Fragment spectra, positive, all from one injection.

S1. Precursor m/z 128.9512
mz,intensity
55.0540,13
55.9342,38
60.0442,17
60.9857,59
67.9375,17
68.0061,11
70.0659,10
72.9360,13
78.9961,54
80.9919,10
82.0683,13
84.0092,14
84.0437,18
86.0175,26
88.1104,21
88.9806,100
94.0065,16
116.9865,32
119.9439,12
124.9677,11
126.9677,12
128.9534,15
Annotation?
Likely inorganic or metal-containing ion. This scan alone may not settle the call. It comes off at 27.6 min.

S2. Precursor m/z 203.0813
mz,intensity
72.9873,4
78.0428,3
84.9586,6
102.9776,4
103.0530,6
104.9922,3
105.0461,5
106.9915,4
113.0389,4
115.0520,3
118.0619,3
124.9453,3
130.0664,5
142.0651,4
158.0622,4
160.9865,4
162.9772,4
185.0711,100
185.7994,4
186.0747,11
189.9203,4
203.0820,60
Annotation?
[M+H]+ of C11H10N2O2; best candidate, uncertain: Vasicinone, O=c1c2ccccc2nc2n1CCC2O. It comes off at 27.8 min.
Peak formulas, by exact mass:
- 203.0820 C11H11N2O2+ precursor
- 185.0711 C11H9N2O+ (H2O lost)
- 142.0651 C10H8N+ (CH3NO2 lost)
- 113.0389 C9H5+ (C2H6N2O2 lost)
Candidates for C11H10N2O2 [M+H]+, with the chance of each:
- Vasicinone, O=c1c2ccccc2nc2n1CCC2O, p=58%
- not listed, p=42%

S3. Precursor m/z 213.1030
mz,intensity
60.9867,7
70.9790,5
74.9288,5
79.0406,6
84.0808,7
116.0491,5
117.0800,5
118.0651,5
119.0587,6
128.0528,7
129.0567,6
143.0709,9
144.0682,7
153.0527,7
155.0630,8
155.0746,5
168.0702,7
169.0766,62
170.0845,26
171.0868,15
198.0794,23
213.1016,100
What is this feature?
C13H13N2O+; most likely C13H12N2O as [M+H]+. No structure assigned. It comes off at 27.8 min.
Peak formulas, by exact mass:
- 213.1016 C13H13N2O+ precursor
- 198.0794 C12H10N2O+•
- 170.0845 C11H10N2+•
- 169.0766 C11H9N2+ (C2H4O lost)
- 144.0682 C9H8N2+•
- 118.0651 C8H8N+ (C5H5NO lost)
- 116.0491 C8H6N+ (C5H7NO lost)
Candidates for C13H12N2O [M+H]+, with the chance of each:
- Harmine, COc1ccc2c(c1)[nH]c1c(C)nccc12, p=26%
- 6-Methoxyharman, COc1ccc2[nH]c3c(C)nccc3c2c1, p=10%
- 7-methoxy-1-methyl-2H-pyrido[3,4-b]indole, COc1ccc2c3cc[nH]c(C)c-3nc2c1, p=5%
- not listed, p=59%

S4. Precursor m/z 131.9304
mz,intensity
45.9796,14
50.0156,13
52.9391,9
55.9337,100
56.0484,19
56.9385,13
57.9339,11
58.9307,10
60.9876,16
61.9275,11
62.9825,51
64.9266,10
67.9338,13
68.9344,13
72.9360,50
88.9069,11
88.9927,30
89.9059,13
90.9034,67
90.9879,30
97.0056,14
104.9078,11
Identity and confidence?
Likely inorganic or metal-containing ion. It comes off at 27.5 min.

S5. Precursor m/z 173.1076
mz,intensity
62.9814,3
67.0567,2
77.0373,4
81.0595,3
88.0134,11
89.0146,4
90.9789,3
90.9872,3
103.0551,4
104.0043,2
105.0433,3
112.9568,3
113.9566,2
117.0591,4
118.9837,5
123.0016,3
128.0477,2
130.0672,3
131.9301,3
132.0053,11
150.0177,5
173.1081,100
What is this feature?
Best ion formula, uncertain: C11H13N2+. This scan alone may not settle the call. It comes off at 27.9 min.

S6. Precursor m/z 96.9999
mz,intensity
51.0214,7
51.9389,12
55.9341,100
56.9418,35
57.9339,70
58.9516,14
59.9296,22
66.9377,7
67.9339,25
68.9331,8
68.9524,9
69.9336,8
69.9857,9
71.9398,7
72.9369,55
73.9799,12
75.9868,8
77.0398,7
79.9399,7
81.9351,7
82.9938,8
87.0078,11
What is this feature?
Likely inorganic or metal-containing ion. It comes off at 27.5 min.

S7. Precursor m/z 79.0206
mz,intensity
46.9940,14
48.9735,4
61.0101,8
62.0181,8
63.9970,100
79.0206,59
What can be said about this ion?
Likely Dimethyl sulfoxide, C[S+](C)[O-] (C2H6OS, [M+H]+). It comes off at 27.8 min.
Peak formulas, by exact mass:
- 79.0206 C2H7OS+ precursor
- 61.0101 C2H5S+ (H2O lost)
- 48.9735 HOS+ (C2H6 lost)
Candidates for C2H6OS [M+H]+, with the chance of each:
- Dimethyl sulfoxide, C[S+](C)[O-], p=78%
- not listed, p=22%

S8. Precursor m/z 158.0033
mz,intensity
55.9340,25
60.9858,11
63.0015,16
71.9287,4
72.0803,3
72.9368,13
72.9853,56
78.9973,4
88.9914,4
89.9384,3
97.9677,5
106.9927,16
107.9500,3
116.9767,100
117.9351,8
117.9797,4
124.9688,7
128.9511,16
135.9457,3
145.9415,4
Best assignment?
Likely inorganic or metal-containing ion. It comes off at 27.6 min.

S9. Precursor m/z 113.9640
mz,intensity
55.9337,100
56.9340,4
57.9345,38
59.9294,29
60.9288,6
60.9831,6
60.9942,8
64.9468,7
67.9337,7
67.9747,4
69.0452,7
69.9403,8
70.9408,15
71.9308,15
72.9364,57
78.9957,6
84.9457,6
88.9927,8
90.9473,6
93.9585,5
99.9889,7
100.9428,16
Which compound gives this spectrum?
Likely inorganic or metal-containing ion. It comes off at 27.7 min.

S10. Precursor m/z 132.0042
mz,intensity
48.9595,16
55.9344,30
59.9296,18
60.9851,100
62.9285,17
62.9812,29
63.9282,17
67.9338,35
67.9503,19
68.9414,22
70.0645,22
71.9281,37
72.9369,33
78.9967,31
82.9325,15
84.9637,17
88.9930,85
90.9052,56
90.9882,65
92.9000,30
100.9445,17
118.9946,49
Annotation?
Likely inorganic or metal-containing ion. It comes off at 27.5 min.

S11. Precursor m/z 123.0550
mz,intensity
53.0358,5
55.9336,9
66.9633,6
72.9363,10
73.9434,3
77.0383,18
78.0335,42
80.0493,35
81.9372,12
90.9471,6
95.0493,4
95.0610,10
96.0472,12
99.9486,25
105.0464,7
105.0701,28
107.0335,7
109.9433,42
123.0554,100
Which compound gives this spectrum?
Likely Nicotinamide, NC(=O)c1cccnc1 (C6H6N2O, [M+H]+). It comes off at 28.0 min.

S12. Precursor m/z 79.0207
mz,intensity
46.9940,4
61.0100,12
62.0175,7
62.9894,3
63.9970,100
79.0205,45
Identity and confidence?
Likely Dimethyl sulfoxide, C[S+](C)[O-] (C2H6OS, [M+H]+). It comes off at 27.9 min.
Peak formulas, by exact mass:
- 79.0205 C2H7OS+ precursor
- 61.0100 C2H5S+ (H2O lost)
- 46.9940 CH3S+ (CH4O lost)
Candidates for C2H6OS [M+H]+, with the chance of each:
- Dimethyl sulfoxide, C[S+](C)[O-], p=78%
- not listed, p=22%

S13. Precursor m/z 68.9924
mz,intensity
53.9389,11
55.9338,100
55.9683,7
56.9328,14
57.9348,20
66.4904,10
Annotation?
Likely inorganic or metal-containing ion. It comes off at 27.7 min.

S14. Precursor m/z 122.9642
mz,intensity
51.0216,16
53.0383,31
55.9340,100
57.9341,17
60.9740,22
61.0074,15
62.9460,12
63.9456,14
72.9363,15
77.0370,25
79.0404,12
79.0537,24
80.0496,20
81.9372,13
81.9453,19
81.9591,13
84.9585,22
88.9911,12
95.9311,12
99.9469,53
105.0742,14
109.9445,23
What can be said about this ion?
Likely inorganic or metal-containing ion. It comes off at 27.9 min.

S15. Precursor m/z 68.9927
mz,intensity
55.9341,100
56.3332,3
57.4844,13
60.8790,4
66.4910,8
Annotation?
Likely inorganic or metal-containing ion. This scan alone may not settle the call. It comes off at 27.7 min.

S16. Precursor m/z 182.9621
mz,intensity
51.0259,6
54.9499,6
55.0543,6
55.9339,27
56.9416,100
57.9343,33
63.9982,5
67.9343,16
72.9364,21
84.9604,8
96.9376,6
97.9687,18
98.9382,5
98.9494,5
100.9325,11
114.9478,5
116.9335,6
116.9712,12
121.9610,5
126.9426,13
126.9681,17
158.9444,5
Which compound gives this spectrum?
Likely inorganic or metal-containing ion. It comes off at 27.6 min.

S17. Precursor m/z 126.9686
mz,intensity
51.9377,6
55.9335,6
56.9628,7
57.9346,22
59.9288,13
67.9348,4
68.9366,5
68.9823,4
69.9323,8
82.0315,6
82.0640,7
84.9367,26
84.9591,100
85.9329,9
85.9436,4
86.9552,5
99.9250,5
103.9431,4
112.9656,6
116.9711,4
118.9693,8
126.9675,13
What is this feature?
Likely inorganic or metal-containing ion. It comes off at 27.5 min.

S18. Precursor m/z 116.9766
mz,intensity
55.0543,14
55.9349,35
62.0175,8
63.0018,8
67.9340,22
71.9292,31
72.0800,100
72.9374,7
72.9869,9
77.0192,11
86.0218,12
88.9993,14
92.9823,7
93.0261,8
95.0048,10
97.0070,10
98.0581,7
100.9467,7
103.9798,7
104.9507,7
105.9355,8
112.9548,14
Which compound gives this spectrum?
Likely inorganic or metal-containing ion. This scan alone may not settle the call. It comes off at 27.7 min.

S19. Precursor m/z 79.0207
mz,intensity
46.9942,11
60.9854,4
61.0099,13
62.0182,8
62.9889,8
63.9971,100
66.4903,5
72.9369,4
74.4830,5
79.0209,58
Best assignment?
Likely Dimethyl sulfoxide, C[S+](C)[O-] (C2H6OS, [M+H]+). It comes off at 27.6 min.
Peak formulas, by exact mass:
- 79.0209 C2H7OS+ precursor
- 61.0099 C2H5S+ (H2O lost)
- 46.9942 CH3S+ (CH4O lost)
Candidates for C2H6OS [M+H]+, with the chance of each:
- Dimethyl sulfoxide, C[S+](C)[O-], p=78%
- not listed, p=22%

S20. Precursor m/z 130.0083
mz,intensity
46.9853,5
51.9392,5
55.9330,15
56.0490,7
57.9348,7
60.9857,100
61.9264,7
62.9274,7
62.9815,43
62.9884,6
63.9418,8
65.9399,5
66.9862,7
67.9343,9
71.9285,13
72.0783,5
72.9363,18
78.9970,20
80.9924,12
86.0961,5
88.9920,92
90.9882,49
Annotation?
No annotation. It comes off at 27.9 min.

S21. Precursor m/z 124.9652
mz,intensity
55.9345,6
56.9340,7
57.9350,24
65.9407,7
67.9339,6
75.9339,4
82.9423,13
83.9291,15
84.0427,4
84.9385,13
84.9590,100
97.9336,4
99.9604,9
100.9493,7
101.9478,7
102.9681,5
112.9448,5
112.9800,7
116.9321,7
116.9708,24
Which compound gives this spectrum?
Likely inorganic or metal-containing ion. It comes off at 27.6 min.

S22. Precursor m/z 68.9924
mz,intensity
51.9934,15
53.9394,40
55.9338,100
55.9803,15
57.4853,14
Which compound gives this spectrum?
Likely inorganic or metal-containing ion. It comes off at 27.7 min.

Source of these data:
Sample origin: Pseudomonas aeruginosa
Instrument: timsTOF Pro
Method: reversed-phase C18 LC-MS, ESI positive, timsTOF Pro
Extract: methanol
Strain: isolate ZG316717
Time: grown to OD600 about 2
Material: bacterial cell pellet
Medium: LB medium
Project: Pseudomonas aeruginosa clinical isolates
Keywords: Pseudomonas aeruginosa
Repository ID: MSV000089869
